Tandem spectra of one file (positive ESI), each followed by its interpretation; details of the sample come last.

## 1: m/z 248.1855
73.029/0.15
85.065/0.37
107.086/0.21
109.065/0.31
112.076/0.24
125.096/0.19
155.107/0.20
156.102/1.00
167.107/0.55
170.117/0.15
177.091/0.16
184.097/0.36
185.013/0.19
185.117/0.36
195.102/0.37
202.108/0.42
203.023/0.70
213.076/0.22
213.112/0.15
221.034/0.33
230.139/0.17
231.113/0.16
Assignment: Tentative composition C12H26NO4+. This scan alone may not settle the call. Much of the strong signal is not assigned to this ion. Elutes at 0.8 min.

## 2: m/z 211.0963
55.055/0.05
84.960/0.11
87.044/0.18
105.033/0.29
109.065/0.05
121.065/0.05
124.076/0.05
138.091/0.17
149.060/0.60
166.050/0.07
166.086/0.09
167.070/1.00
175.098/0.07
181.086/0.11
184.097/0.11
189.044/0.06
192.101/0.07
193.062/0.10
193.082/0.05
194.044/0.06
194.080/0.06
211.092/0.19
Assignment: Tentatively 2-(2-Hydroxyethoxy)ethyl benzoate, O=C(OCCOCCO)c1ccccc1 (C11H14O4, [M+H]+). Class: Benzene and substituted derivatives. This scan alone may not settle the call. Estimated probability 0.67. Elutes at 0.8 min.
Structure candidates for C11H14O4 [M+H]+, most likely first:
0.67 2-(2-Hydroxyethoxy)ethyl benzoate, O=C(OCCOCCO)c1ccccc1
0.33 other
Peak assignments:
55.055 C4H7+
87.044 C4H7O2+
105.033 C7H5O+
109.065 C7H9O+
121.065 C8H9O+
149.060 C9H9O2+
167.070 C9H11O3+
181.086 C10H13O3+

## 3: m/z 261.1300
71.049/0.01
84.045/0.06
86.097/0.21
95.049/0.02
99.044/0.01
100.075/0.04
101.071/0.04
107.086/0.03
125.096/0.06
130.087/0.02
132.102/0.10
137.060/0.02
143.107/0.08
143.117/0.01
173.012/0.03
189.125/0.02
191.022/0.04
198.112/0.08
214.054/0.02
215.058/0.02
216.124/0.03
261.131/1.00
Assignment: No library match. Formula: undetermined. Low-mass fragments fit 107.086 C8H11+, 71.049 C4H7O+. Elutes at 0.8 min.

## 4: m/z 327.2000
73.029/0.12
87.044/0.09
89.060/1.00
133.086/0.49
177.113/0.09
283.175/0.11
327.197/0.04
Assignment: Likely heptaethylene glycol, OCCOCCOCCOCCOCCOCCOCCO (C14H30O8, [M+H]+). Class: Organooxygen compounds. Estimated probability 0.74. Elutes at 0.9 min.
Structure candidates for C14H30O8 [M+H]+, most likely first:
0.74 heptaethylene glycol, OCCOCCOCCOCCOCCOCCOCCO
0.26 other
Peak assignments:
73.029 C3H5O2+
87.044 C4H7O2+
89.060 C4H9O2+ (*CCOCCO)
133.086 C6H13O3+ (*CCOCCOCCO)
177.113 C8H17O4+ (*CCOCCOCCOCCO)
283.175 C12H27O7+

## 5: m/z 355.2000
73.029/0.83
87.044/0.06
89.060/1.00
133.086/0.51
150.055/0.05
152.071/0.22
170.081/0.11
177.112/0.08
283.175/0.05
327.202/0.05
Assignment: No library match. Formula: undetermined. Low-mass fragments fit 152.071 C8H10NO2+, 89.060 C4H9O2+, 87.044 C4H7O2+, 73.029 C3H5O2+. Elutes at 0.9 min.

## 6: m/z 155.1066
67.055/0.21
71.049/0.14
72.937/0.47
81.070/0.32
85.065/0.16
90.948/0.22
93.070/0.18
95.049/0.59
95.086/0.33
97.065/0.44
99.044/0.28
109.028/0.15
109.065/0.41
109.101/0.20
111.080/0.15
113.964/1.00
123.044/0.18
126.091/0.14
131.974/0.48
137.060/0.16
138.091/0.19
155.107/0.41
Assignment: C9H15O2+; most likely C9H14O2 as [M+H]+. No structure assigned. Estimated probability 0.87. Elutes at 0.9 min.
Peak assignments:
67.055 C5H7+
71.049 C4H7O+
81.070 C6H9+
85.065 C5H9O+
93.070 C7H9+
95.049 C6H7O+
95.086 C7H11+
97.065 C6H9O+
99.044 C5H7O2+
109.065 C7H9O+
109.101 C8H13+
111.080 C7H11O+
155.107 C9H15O2+ precursor

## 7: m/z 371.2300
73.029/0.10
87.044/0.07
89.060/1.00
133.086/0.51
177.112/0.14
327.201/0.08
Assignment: Likely Octaethylene glycol, OCCOCCOCCOCCOCCOCCOCCOCCO or a close isomer (C16H34O9, [M+H]+). Estimated probability 0.77. Elutes at 0.9 min.
Structure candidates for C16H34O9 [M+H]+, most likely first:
0.46 Octaethylene glycol, OCCOCCOCCOCCOCCOCCOCCOCCO
0.54 other
Peak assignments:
73.029 C3H5O2+
87.044 C4H7O2+
89.060 C4H9O2+
133.086 C6H13O3+
177.112 C8H17O4+
327.201 C14H31O8+

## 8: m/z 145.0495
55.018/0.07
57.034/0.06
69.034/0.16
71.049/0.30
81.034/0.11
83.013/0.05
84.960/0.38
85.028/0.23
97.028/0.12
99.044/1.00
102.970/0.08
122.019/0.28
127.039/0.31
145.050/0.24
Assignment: Tentative composition C6H9O4+. Estimated probability 0.88. Elutes at 1.0 min.
Peak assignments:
55.018 C3H3O+
57.034 C3H5O+
69.034 C4H5O+
71.049 C4H7O+
81.034 C5H5O+
83.013 C4H3O2+
85.028 C4H5O2+
97.028 C5H5O2+
99.044 C5H7O2+
127.039 C6H7O3+
145.050 C6H9O4+ precursor

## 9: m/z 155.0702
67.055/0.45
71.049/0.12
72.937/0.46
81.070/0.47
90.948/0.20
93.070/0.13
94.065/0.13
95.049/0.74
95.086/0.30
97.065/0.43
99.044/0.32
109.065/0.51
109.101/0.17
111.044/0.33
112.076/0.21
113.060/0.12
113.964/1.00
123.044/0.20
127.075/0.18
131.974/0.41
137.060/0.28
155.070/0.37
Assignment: The ion is C8H11O3+. Estimated probability 1.00. Elutes at 1.1 min.
Peak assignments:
67.055 C5H7+
71.049 C4H7O+
81.070 C6H9+
93.070 C7H9+
95.049 C6H7O+
97.065 C6H9O+
99.044 C5H7O2+
109.065 C7H9O+
111.044 C6H7O2+
113.060 C6H9O2+
123.044 C7H7O2+
127.075 C7H11O2+
137.060 C8H9O2+
155.070 C8H11O3+ precursor

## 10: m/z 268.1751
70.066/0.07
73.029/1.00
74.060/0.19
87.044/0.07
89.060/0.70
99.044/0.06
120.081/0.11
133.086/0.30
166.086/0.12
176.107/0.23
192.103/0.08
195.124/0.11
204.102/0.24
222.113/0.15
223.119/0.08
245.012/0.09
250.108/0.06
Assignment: C11H26NO6+; most likely C11H22O6 as [M+NH4]+. No structure assigned. Estimated probability 0.72. Elutes at 1.1 min.
Structure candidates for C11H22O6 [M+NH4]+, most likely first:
0.07 3-[2-[2-[2-(2-hydroxyethoxy)ethoxy]ethoxy]ethoxy]propanal, O=CCCOCCOCCOCCOCCO
0.05 OCCOCCOCCOCCC1OCCO1 (in silico)
0.88 other
Peak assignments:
73.029 C3H5O2+
87.044 C4H7O2+
89.060 C4H9O2+
99.044 C5H7O2+
133.086 C6H13O3+
166.086 C9H12NO2+
195.124 C8H19O5+
223.119 C9H19O6+

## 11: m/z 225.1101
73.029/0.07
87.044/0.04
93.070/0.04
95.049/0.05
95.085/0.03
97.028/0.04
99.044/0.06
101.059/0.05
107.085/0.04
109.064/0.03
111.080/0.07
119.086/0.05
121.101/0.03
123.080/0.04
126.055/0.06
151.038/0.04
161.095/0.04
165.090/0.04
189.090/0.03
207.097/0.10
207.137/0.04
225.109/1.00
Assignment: Tentative composition C10H18NaO4+. This scan alone may not settle the call. Estimated probability 0.73. Elutes at 1.1 min.
Peak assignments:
73.029 C3H5O2+
87.044 C4H7O2+
93.070 C7H9+
95.049 C6H7O+
95.085 C7H11+
97.028 C5H5O2+
99.044 C5H7O2+
101.059 C5H9O2+
107.085 C8H11+
109.064 C7H9O+
111.080 C7H11O+
119.086 C9H11+
121.101 C9H13+
123.080 C8H11O+
165.090 C10H13O2+
225.109 C10H18NaO4+ precursor

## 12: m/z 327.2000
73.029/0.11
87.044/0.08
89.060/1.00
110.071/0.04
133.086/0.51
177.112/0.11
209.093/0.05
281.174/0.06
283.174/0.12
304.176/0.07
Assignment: Likely heptaethylene glycol, OCCOCCOCCOCCOCCOCCOCCO (C14H30O8, [M+H]+). Class: Organooxygen compounds. Estimated probability 0.73. Elutes at 1.1 min.
Structure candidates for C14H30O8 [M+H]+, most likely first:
0.73 heptaethylene glycol, OCCOCCOCCOCCOCCOCCOCCO
0.27 other
Peak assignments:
73.029 C3H5O2+
87.044 C4H7O2+
89.060 C4H9O2+ (*CCOCCO)
133.086 C6H13O3+ (*CCOCCOCCO)
177.112 C8H17O4+ (*CCOCCOCCOCCO)
283.174 C12H27O7+

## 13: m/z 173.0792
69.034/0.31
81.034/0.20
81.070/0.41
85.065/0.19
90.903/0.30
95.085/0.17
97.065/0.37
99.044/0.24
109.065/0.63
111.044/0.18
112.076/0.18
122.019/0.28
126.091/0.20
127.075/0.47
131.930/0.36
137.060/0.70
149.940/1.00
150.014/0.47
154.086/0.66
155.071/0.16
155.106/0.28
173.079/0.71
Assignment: Tentative composition C6H14NaO4+. This scan alone may not settle the call. Much of the strong signal is not assigned to this ion. Elutes at 1.1 min.

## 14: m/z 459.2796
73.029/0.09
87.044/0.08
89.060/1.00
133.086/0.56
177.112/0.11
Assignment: Tentatively decaethylene glycol, OCCOCCOCCOCCOCCOCCOCCOCCOCCOCCO (C20H42O11, [M+H]+). Class: Organooxygen compounds. Estimated probability 0.67. Elutes at 1.1 min.
Structure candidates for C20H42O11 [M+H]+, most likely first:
0.67 decaethylene glycol, OCCOCCOCCOCCOCCOCCOCCOCCOCCOCCO
0.33 other
Peak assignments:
73.029 C3H5O2+
87.044 C4H7O2+
89.060 C4H9O2+
133.086 C6H13O3+
177.112 C8H17O4+

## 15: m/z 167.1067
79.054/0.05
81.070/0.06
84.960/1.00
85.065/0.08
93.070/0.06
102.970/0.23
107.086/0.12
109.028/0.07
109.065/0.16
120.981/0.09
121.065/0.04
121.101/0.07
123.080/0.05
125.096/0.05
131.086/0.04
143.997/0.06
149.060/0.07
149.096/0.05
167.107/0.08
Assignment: C10H15O2+; most likely C10H14O2 as [M+H]+. No structure assigned. Much of the strong signal is not assigned to this ion. Elutes at 1.1 min.

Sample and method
Source given for the study: environmental samples
Mass spectrometer: Q Exactive
Preparation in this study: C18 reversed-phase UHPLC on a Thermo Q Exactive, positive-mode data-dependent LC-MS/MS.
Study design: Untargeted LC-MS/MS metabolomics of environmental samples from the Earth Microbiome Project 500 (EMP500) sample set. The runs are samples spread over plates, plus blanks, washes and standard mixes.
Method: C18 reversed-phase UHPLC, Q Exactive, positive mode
Project: EMP 500 Metabolomics
Keywords: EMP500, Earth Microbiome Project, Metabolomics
